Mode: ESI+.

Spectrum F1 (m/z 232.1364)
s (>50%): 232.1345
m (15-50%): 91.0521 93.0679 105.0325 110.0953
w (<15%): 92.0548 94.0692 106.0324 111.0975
[M+H]+ of C14H17NO2, probably [(1R,5S)-8-azabicyclo[3.2.1]octan-3-yl] benzoate, O=C(OC1CC2CCC(C1)N2)c1ccccc1. Likely class: Benzene and substituted derivatives. Eluted at 2.3 min.
Structure candidates for C14H17NO2 [M+H]+, most likely first: [(1R,5S)-8-azabicyclo[3.2.1]octan-3-yl] benzoate, O=C(OC1CC2CCC(C1)N2)c1ccccc1 0.70 | something else 0.30

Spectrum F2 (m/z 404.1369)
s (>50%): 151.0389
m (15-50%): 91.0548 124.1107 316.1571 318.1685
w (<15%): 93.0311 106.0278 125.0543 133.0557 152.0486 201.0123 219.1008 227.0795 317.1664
Best ion formula, uncertain: C20H22NO8+. Another ion of the same compound would help confirm this. Eluted at 2.0 min.

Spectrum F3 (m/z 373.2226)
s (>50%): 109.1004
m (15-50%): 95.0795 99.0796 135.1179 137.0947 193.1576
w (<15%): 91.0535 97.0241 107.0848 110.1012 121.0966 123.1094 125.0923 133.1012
Likely formula C19H32O7 ([M+H]+, ion C19H33O7+). Eluted at 2.1 min.
Structure candidates for C19H32O7 [M+H]+, most likely first: CC1=CC(=O)CC(C)(C)C1CCC(C)OC1OC(CO)C(O)C(O)C1O 0.16 | 9-Hydroxy-7-megastigmen-3-one glucoside, CC(C=CC1C(C)CC(=O)CC1(C)C)OC1OC(CO)C(O)C(O)C1O 0.10 | Megastigm-5-en-4-one 9-glucoside, CC1=C(CCC(C)OC2OC(CO)C(O)C(O)C2O)C(C)(C)CCC1=O 0.07 | something else 0.67

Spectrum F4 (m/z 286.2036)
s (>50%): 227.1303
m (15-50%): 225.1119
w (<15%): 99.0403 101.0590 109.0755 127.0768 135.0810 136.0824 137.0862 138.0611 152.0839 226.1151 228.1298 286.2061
Best ion formula, uncertain: C15H28NO4+. This scan alone may not settle the call. Much of the strong signal is not assigned to this ion. Eluted at 2.2 min.

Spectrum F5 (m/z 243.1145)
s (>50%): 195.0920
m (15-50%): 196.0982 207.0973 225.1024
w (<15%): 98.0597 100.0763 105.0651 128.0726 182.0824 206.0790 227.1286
Tentatively Fusarindole C, OCCC(O)c1nccc2c1[nH]c1ccccc12 (C14H14N2O2, [M+H]+). Eluted at 2.0 min.
Structure candidates for C14H14N2O2 [M+H]+, most likely first: Fusarindole C, OCCC(O)c1nccc2c1[nH]c1ccccc12 0.61 | something else 0.39

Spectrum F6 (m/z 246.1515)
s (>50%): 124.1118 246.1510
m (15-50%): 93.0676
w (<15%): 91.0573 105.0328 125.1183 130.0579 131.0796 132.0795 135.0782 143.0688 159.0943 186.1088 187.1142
Tentatively 3beta-Benzoyloxytropane, CN1C2CCC1CC(OC(=O)c1ccccc1)C2 (C15H19NO2, [M+H]+). Likely class: Benzene and substituted derivatives. Eluted at 2.3 min.
Structure candidates for C15H19NO2 [M+H]+, most likely first: 3beta-Benzoyloxytropane, CN1C2CCC1CC(OC(=O)c1ccccc1)C2 0.63 | something else 0.37

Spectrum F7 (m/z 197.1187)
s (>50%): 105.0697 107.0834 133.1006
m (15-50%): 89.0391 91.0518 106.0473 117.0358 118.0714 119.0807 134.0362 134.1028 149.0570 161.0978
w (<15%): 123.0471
Ion formula C11H17O3+; adduct and structure open. Eluted at 2.3 min.

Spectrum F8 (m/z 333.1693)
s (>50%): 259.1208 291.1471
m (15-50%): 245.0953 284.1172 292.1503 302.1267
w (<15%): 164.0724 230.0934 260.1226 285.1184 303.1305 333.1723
Likely formula C15H20N6O3 ([M+H]+, ion C15H21N6O3+). Eluted at 2.3 min.

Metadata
The study covers: Solanum lycopersicum, Capsicum annuum, Solanum umbelliferum
Instrument: micrOTOF-Q II
Study design: Untargeted LC-MS/MS metabolomics of dissected aerial tissues of nightshade plants (tomato, pepper, bluewitch nightshade) to map metabolite distribution across plant parts for 3D ion maps. Tissue types such as leaf, stem, flower and fruit are compared.
Fruit state: dry
Material: fruit
Extract: ethyl acetate:methanol:water 2:2:1
Dataset: 3D Nightshades MTQ
